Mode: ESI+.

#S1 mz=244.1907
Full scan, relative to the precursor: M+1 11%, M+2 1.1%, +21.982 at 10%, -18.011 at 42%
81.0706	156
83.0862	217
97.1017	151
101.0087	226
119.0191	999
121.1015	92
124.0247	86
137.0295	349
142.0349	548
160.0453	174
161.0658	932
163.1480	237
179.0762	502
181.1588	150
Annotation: Tentative composition C13H26NO3+. This spectrum alone may not be enough to confirm it. Much of the strong signal is not assigned to this ion. Eluted at 137 s. Energy setting: 30.

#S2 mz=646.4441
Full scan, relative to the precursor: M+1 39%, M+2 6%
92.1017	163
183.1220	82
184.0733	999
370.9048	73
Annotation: Probably PC 26:2, C34H64NO8P, as [M+H]+. (p = 0.71). Eluted at 137 s. Energy setting: 30.
Assigned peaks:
  184.0733 C5H15NO4P+

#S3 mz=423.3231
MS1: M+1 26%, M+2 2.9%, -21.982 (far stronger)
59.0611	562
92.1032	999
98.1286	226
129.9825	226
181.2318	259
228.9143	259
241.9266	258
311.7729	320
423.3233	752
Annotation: Composition C27H44NaO2+; not identified further. Another ion of the same compound would help confirm this. Much of the strong signal is not assigned to this ion. Eluted at 140 s. Energy setting: 30.

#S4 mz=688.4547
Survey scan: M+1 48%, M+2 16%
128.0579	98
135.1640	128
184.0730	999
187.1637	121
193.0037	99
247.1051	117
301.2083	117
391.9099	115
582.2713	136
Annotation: Probably PS 30:1, C36H68NO10P, as [M+H-H2O]+. (p = 0.78). Eluted at 142 s. Energy setting: 30.
Assigned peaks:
  184.0730 C9H12O4+•

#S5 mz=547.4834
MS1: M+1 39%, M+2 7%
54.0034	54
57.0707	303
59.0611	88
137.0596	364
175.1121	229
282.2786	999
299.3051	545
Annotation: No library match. No confident formula. Eluted at 145 s. Energy setting: 30.

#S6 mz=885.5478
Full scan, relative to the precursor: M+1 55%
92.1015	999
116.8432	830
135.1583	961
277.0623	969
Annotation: Tentative composition C47H82O13P+. A better scan would help confirm this. Much of the strong signal is not assigned to this ion. Eluted at 150 s. Energy setting: 30.

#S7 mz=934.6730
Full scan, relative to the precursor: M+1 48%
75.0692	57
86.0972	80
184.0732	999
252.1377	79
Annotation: Tentative composition C50H97NO12P+. (p = 0.54). Eluted at 152 s. Energy setting: 30.
Assigned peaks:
  252.1377 C10H23NO4P+
  184.0732 C5H15NO4P+
  86.0972 C5H12N+

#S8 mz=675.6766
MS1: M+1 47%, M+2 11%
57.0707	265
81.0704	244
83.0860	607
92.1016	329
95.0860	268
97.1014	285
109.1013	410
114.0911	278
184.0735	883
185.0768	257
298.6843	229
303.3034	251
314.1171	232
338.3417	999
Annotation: Possibly a dimer of the ion at 338.3417. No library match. No confident formula. Eluted at 155 s. Energy setting: 30.

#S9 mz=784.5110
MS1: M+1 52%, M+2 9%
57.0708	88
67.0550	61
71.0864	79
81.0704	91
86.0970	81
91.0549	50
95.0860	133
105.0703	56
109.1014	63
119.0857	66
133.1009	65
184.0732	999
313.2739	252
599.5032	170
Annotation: Ion C42H75NO10P+, likely [M+H]+ of C42H74NO10P; structure open. Likely class: Glycerophospholipids. (p = 0.94). Eluted at 160 s. Energy setting: 30.
Assigned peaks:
  313.2739 C19H37O3+
  184.0732 C5H15NO4P+
  133.1009 C10H13+
  119.0857 C9H11+
  109.1014 C8H13+
  105.0703 C8H9+
  95.0860 C7H11+
  91.0549 C7H7+
  86.0970 C5H12N+
  81.0704 C6H9+
  71.0864 C5H11+
  67.0550 C5H7+
  57.0708 C4H9+

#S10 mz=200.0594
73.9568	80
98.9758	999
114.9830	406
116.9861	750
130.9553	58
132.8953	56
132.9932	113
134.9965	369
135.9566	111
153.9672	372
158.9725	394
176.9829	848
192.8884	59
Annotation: Likely calcium adduct ion: CaC8H13N2Na+. (p = 0.72) The spectrum may be mixed. Eluted at 167 s. Energy setting: 30.

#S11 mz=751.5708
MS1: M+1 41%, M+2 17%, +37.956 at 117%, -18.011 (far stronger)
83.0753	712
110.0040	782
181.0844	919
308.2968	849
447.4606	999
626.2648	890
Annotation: Tentative composition C41H81N2NaO6P+. A better scan would help confirm this. Eluted at 175 s. Energy setting: 30.

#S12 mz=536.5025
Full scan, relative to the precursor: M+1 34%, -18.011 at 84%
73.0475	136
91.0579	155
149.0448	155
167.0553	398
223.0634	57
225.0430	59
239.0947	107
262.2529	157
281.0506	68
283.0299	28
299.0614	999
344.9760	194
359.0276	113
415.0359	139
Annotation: Reads as siloxane background ion. (p = 0.95). Eluted at 178 s. Energy setting: 30.

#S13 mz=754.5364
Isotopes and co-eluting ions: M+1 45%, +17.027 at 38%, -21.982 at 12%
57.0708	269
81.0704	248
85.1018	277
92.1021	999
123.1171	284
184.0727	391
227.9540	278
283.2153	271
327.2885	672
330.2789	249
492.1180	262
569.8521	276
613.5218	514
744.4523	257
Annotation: Tentative composition C42H77NO8P+. Eluted at 182 s. Energy setting: 30.

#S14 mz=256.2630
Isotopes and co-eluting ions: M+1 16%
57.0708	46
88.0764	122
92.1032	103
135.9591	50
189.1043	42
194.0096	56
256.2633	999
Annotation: Tentative composition C16H34NO+. Eluted at 188 s. Energy setting: 30.

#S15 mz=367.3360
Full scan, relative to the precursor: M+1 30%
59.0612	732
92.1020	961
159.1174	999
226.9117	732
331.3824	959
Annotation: Tentative composition C27H43+. A better scan would help confirm this. Much of the strong signal is not assigned to this ion. Eluted at 192 s. Energy setting: 30.

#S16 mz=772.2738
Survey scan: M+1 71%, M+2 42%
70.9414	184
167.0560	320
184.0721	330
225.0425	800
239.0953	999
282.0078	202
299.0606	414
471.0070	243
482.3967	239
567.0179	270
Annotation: Reads as siloxane background ion. (p = 0.95). Eluted at 202 s. Energy setting: 30.

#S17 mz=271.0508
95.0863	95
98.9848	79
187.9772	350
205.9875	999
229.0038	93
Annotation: Reads as inorganic or metal-containing ion. (p = 0.80) The spectrum may be mixed. Eluted at 204 s. Energy setting: 30.

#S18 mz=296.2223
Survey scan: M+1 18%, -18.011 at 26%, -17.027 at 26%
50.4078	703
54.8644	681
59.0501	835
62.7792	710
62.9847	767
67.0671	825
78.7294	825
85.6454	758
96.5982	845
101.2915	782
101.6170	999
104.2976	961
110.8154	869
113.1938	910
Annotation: Tentative composition C17H30NO3+. Much of the strong signal is not assigned to this ion. Eluted at 211 s. Energy setting: 30.

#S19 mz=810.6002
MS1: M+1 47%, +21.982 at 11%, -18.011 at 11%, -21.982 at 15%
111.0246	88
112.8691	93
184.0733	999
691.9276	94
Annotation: Ion C46H85NO8P+, likely [M+H]+ of C46H84NO8P; structure open. Likely class: Glycerophospholipids. (p = 0.88). Eluted at 224 s. Energy setting: 30.
Assigned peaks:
  184.0733 C5H15NO4P+

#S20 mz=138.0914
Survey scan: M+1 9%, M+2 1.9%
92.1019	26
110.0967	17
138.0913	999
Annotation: Composition C8H12NO+; not identified further. A better scan would help confirm this. Eluted at 243 s. Energy setting: 30.

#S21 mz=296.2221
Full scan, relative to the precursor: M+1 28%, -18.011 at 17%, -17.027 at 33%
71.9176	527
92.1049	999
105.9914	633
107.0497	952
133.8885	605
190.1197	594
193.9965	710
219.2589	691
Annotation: Tentative composition C17H30NO3+. A better scan would help confirm this. Much of the strong signal is not assigned to this ion. Eluted at 251 s. Energy setting: 30.

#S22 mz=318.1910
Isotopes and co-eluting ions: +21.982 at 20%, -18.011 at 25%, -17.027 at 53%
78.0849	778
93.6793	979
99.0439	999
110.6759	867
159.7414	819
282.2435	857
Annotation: Tentative composition C15H28NO6+. Much of the strong signal is not assigned to this ion. Eluted at 264 s. Energy setting: 30.

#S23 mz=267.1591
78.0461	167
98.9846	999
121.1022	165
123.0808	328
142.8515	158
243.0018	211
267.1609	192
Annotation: Tentative composition C15H23O4+. A better scan would help confirm this. Much of the strong signal is not assigned to this ion. The spectrum may be mixed. Eluted at 273 s. Energy setting: 30.

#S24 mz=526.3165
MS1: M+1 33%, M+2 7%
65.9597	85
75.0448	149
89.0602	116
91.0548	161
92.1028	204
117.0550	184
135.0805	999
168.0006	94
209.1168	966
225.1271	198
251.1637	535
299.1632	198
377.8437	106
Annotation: Composition C31H44NO6+; not identified further. A better scan would help confirm this. Eluted at 284 s. Energy setting: 30.

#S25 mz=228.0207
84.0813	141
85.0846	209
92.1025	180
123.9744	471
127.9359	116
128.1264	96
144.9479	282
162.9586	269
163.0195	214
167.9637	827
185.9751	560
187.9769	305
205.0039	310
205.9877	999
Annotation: Reads as inorganic or metal-containing ion. (p = 0.80) The spectrum may be mixed. Eluted at 287 s. Energy setting: 30.

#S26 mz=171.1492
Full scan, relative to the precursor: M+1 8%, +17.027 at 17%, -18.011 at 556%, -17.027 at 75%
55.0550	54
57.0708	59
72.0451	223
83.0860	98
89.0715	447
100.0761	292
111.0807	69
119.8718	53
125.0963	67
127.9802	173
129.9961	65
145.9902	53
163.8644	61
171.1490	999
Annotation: Ion C9H19N2O+, likely [M+H]+ of C9H18N2O; structure open. (p = 0.79). Eluted at 290 s. Energy setting: 30.
Assigned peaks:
  171.1490 precursor
  125.0963 C8H13O+ loss of CH6N2
  111.0807 C7H11O+ loss of C2H8N2
  100.0761 C5H10NO+ loss of C4H9N
  89.0715 C3H9N2O+ loss of C6H10
  83.0860 C6H11+ loss of C3H8N2O
  72.0451 C3H6NO+ loss of C6H13N
  57.0708 C4H9+
  55.0550 C4H7+

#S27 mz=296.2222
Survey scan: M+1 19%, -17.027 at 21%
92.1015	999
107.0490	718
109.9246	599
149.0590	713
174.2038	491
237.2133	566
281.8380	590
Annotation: Tentative composition C17H30NO3+. Much of the strong signal is not assigned to this ion. Eluted at 293 s. Energy setting: 30.

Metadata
Source: Homo sapiens
Mass spectrometer: Thermo Q Exactive Orbitrap
Method: lipidomics, positive mode
Extract: MeOH:MeCN:H2O (5:3:2)
Material: cultured CD34+-derived reticulocytes
Dataset: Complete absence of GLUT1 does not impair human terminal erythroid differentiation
